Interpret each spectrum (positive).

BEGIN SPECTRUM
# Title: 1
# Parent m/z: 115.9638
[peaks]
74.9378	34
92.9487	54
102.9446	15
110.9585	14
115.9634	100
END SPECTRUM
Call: Reads as inorganic or metal-containing ion. Elutes at 10.4 min.

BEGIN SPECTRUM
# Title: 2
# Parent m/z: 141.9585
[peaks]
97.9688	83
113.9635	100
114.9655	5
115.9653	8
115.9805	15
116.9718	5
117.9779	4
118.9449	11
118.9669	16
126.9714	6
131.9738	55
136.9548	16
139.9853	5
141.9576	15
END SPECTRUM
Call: Reads as inorganic or metal-containing ion. Elutes at 10.4 min.

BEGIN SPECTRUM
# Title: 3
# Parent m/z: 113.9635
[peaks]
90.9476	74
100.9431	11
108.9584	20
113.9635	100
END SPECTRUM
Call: Reads as inorganic or metal-containing ion. Elutes at 10.5 min.

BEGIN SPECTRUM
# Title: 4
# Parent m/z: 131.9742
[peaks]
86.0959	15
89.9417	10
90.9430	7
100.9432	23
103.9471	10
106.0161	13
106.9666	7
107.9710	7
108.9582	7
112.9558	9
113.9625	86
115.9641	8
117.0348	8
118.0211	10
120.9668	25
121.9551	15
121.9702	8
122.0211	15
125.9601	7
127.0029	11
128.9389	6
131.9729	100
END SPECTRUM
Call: Reads as inorganic or metal-containing ion. A better scan would help confirm this. Elutes at 10.5 min.

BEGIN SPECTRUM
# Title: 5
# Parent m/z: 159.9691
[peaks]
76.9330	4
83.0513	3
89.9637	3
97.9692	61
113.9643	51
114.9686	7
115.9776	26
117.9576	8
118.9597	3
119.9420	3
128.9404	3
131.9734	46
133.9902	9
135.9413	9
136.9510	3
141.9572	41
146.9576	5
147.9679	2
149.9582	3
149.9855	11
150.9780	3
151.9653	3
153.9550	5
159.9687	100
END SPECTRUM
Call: Reads as inorganic or metal-containing ion. Elutes at 10.5 min.

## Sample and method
Source: Homo sapiens
Mass spectrometer: maXis
Study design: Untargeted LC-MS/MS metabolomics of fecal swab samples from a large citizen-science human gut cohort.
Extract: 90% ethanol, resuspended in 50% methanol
Clinical group: unhealthy (not otherwise specified)
Material: feces
Data set: AmericanGut3K dataset
MassIVE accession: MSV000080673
